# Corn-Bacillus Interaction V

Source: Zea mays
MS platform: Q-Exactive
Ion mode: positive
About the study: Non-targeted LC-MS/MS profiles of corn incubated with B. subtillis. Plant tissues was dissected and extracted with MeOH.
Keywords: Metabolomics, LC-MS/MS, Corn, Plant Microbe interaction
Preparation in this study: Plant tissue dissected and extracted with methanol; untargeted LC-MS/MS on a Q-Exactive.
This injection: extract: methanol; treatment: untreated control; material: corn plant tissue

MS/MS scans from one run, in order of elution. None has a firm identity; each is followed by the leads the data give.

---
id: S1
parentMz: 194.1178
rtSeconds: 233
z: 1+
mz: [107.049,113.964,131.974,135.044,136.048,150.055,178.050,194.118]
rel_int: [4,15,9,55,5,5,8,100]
Best ion formula, uncertain: C11H16NO2+. Estimated probability 0.79.
Peak formulas, by exact mass: 194.118 C11H16NO2+ (precursor); 150.055 C8H8NO2+; 135.044 C8H7O2+; 107.049 C7H7O+

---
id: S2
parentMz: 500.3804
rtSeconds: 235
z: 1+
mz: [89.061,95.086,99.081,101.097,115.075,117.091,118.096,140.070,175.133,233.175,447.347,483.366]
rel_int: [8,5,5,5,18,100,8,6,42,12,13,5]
[M+NH4]+ of C24H50O9, probably PPG (8), CC(O)COC(C)COC(C)COC(C)COC(C)COC(C)COC(C)COC(C)CO. Likely class: Organooxygen compounds. Estimated probability 0.74.
Peak formulas, by exact mass: 233.175 C12H25O4+; 175.133 C9H19O3+; 117.091 C6H13O2+; 115.075 C6H11O2+; 101.097 C6H13O+; 99.081 C6H11O+; 95.086 C7H11+; 89.061 C4H9O2+ from *COC(C)CO
Chance of each structure for C24H50O9 [M+NH4]+: PPG (8), CC(O)COC(C)COC(C)COC(C)COC(C)COC(C)COC(C)COC(C)CO: 0.74; OCCCOCCCOCCCOCCCOCCCOCCCOCCCOCCCO: 0.05; CC(O)COC(C)COC(C)COC(C)COCC(C)OCC(C)OCC(C)OCC(C)O: 0.04; not listed: 0.17

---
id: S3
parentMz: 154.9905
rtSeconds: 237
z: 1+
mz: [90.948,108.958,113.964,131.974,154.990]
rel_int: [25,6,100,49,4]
Likely inorganic or metal-containing ion. Estimated probability 0.80.

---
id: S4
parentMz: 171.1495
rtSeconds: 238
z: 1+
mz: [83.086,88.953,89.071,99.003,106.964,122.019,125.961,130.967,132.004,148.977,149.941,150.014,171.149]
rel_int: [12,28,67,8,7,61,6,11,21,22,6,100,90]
Best ion formula, uncertain: C9H19N2O+. This spectrum alone may not be enough to confirm it. Some main peaks are unassigned, so the spectrum may be mixed.

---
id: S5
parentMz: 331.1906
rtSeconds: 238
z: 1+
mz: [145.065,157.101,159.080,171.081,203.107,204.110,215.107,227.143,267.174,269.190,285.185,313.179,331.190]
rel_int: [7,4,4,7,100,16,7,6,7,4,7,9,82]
Tentatively 15-Hydroxy-7-oxodehydroabietic acid, CC(C)(O)c1ccc2c(c1)C(=O)CC1C(C)(C(=O)O)CCCC21C (C20H26O4, [M+H]+). Likely class: Prenol lipids. Estimated probability 0.62.
Peak formulas, by exact mass: 331.190 C20H27O4+ (precursor); 313.179 C20H25O3+; 285.185 C19H25O2+; 269.190 C19H25O+; 267.174 C19H23O+; 227.143 C16H19O+; 215.107 C14H15O2+; 203.107 C13H15O2+; 171.081 C12H11O+; 159.080 C11H11O+; 157.101 C12H13+; 145.065 C10H9O+
Chance of each structure for C20H26O4 [M+H]+: 15-Hydroxy-7-oxodehydroabietic acid, CC(C)(O)c1ccc2c(c1)C(=O)CC1C(C)(C(=O)O)CCCC21C: 0.62; not listed: 0.38

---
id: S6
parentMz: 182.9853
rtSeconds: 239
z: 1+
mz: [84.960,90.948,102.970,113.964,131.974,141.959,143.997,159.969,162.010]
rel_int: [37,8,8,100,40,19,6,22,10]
Likely inorganic or metal-containing ion. Estimated probability 0.80.

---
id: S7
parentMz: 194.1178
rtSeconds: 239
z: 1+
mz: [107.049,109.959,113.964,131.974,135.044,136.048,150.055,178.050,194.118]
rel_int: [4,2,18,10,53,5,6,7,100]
Ion C11H16NO2+, likely [M+H]+ of C11H15NO2; structure open. Estimated probability 0.73.
Peak formulas, by exact mass: 194.118 C11H16NO2+ (precursor); 150.055 C8H8NO2+; 135.044 C8H7O2+; 107.049 C7H7O+

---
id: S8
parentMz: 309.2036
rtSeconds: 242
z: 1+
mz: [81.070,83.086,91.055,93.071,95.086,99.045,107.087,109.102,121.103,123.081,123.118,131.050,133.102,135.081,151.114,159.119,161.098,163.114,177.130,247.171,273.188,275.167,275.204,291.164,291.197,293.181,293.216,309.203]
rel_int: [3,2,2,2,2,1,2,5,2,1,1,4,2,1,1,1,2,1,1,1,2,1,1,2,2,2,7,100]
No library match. Formula: undetermined. By mass alone: 107.087 C8H11+, 99.045 C5H7O2+, 95.086 C7H11+, 93.071 C7H9+, 83.086 C6H11+, 81.070 C6H9+.

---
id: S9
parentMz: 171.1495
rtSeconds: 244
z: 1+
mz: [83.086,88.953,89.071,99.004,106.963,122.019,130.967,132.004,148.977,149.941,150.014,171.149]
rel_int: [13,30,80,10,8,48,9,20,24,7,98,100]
Best ion formula, uncertain: C9H19N2O+. This spectrum alone may not be enough to confirm it. Some main peaks are unassigned, so the spectrum may be mixed.

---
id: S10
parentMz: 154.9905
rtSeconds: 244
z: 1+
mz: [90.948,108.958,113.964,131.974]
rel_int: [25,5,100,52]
Likely inorganic or metal-containing ion. Estimated probability 0.80.

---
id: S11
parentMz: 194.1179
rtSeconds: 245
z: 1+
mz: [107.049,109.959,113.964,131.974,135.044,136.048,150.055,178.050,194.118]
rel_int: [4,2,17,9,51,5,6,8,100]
Ion C11H16NO2+, likely [M+H]+ of C11H15NO2; structure open. Estimated probability 0.73.
Peak formulas, by exact mass: 194.118 C11H16NO2+ (precursor); 150.055 C8H8NO2+; 135.044 C8H7O2+; 107.049 C7H7O+

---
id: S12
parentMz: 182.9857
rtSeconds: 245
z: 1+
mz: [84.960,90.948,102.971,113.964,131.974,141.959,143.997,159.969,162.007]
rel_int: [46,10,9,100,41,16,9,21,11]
Likely inorganic or metal-containing ion. Estimated probability 0.80.

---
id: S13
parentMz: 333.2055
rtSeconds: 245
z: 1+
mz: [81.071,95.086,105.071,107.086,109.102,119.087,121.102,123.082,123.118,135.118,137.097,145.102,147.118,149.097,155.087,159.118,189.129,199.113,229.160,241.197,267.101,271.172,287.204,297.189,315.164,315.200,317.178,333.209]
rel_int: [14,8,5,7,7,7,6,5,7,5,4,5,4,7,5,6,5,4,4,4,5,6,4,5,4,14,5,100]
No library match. Formula: undetermined. By mass alone: 149.097 C10H13O+, 147.118 C11H15+, 135.118 C10H15+, 123.118 C9H15+, 119.087 C9H11+, 107.086 C8H11+, 105.071 C8H9+, 95.086 C7H11+, 81.071 C6H9+.

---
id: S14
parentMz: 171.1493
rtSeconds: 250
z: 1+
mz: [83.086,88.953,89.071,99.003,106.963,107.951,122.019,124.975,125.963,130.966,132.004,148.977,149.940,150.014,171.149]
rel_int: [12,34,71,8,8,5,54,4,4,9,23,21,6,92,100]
Best ion formula, uncertain: C9H19N2O+. This spectrum alone may not be enough to confirm it. Some main peaks are unassigned, so the spectrum may be mixed.

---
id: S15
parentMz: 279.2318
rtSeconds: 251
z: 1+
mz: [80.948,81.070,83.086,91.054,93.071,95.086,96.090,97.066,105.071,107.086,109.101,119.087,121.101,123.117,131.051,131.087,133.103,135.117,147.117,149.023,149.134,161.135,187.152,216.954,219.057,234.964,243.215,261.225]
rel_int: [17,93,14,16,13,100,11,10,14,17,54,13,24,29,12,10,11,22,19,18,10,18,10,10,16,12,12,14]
Probably FA 18:3, C18H30O2, as [M+H]+. Estimated probability 0.80.
Peak formulas, by exact mass: 147.117 C11H15+; 135.117 C10H15+; 131.087 C10H11+; 123.117 C9H15+; 121.101 C9H13+; 109.101 C8H13+; 107.086 C8H11+; 105.071 C8H9+; 97.066 C6H9O+; 95.086 C7H11+; 93.071 C7H9+; 91.054 C7H7+; 83.086 C6H11+; 81.070 C6H9+
